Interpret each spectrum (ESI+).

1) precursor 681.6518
MAJOR (over 33%): [381.387,645.631 [C42H81N2O2+ loss of 2 H2O],646.631]
MODERATE (8 to 33%): [364.358 [C24H46NO+],382.392,647.643,663.641 [C42H83N2O3+ loss of H2O],664.629]
MINOR (up to 8%): [100.111 [C6H14N+],117.140,337.107,365.137,365.364,383.399 [C24H51N2O+],665.624]
[M+H]+ of C42H84N2O4; a weak lead is CCCCCCC(O)CCCCCCCCCCC(=O)NCCCCCCNC(=O)CCCCCCCCCCC(O)CCCCCC or something close to it. Class: Fatty Acyls. Confidence 0.51. Observed at 9.7 min.
Candidates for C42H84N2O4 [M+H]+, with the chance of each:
  CCCCCCC(O)CCCCCCCCCCC(=O)NCCCCCCNC(=O)CCCCCCCCCCC(O)CCCCCC (0.51)
  CCCCCCCCC(O)CCCCCCCCC(=O)NCCCCCCNC(=O)CCCCCCCCC(O)CCCCCCCC (0.04)
  something else (0.45)

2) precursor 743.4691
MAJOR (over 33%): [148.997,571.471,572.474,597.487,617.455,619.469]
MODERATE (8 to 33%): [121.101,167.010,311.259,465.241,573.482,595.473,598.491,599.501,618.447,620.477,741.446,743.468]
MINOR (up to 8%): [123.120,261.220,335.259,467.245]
Small ions: 121.101 C9H13+. No formula scored well. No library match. Observed at 10.7 min.

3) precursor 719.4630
MAJOR (over 33%): [148.997 [C2H7NaO4P+],593.456,594.459,719.461 [C39H69NaO8P+ precursor]]
MODERATE (8 to 33%): [441.241 [C23H38O6P+],465.238 [C23H39NaO6P+],571.470 [C35H64NaO4+],595.463,597.488]
MINOR (up to 8%): [167.009 [C2H9NaO5P+],442.253,572.480,611.467 [C39H63O5+],717.440]
C39H69NaO8P+; most likely C39H69O8P as [M+Na]+. No structure assigned. Confidence 0.92. Observed at 12.5 min.
Candidates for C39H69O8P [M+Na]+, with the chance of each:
  CCC=CCC=CCC=CCCCCCCCC(=O)OC(COC(=O)CCCCCCCC=CCCCCCC)COP(=O)(O)OCC (0.30)
  CCC=CCC=CCC=CCCCCCCCCCC(=O)OC(COC(=O)CCCCCCCC=CCCCC)COP(=O)(O)OCC (0.04)
  CCC=CCC=CCC=CCCCCCCCC(=O)OCC(COP(=O)(O)OCC)OC(=O)CCCCCCCC=CCCCCCC (in silico) (0.04)
  something else (0.62)

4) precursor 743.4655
MAJOR (over 33%): [148.997 [C2H7NaO4P+],617.455,618.457,743.462 [C41H69NaO8P+ precursor]]
MODERATE (8 to 33%): [167.011,465.235,595.470 [C37H64NaO4+],596.476 [C37H65NaO4+•],603.536,604.537]
MINOR (up to 8%): [135.117 [C10H15+],483.247,597.483,619.458,635.465]
Tentative composition C41H69NaO8P+. Confidence 0.50. Observed at 9.1 min.
Candidates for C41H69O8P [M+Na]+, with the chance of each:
  CCC=CCC=CCC=CCCCCCCCC(=O)OCC(COP(=O)(O)OCC)OC(=O)CCCCCCCC=CCC=CCC=CCC (0.30)
  something else (0.70)

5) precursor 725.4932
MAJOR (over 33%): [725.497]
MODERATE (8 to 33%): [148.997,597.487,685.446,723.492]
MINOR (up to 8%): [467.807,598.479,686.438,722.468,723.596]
Tentative composition C41H72O8P+. What was isolated is the M+2 isotope of that ion. Observed at 12.8 min.

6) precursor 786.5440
MAJOR (over 33%): [184.073 [C5H15NO4P+],786.540 [C46H77NO7P+ precursor]]
MODERATE (8 to 33%): [659.593]
MINOR (up to 8%): [117.092,123.119,124.997,183.040,185.075,277.184,337.281,397.363,611.435,660.595,661.598,783.560,784.518,784.579]
Tentative composition C46H77NO7P+. Another ion of the same compound would help confirm this. Confidence 0.68. Observed at 10.2 min.

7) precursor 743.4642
MAJOR (over 33%): [148.997 [C2H7NaO4P+],617.455,743.466 [C41H69NaO8P+ precursor]]
MODERATE (8 to 33%): [306.282,337.271 [C19H38NaO3+],465.236,571.474,572.470,573.486 [C35H66NaO4+],595.473 [C39H63O4+],596.481 [C39H64O4+•],601.520 [C39H69O4+],603.529,618.456]
MINOR (up to 8%): [107.086 [C8H11+],167.010,261.221 [C18H29O+],308.294,335.264,597.482,604.542,741.451]
Tentative composition C41H69NaO8P+. Confidence 0.50. Observed at 10.2 min.

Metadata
Source given for the study: food metagenome
Mass spectrometer: maXis
Method: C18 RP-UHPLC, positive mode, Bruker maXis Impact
Extract: ethanol
Food type: Lettuce_arugula_raw
Material: Garden Arugula (from seed)
Setting: food
Data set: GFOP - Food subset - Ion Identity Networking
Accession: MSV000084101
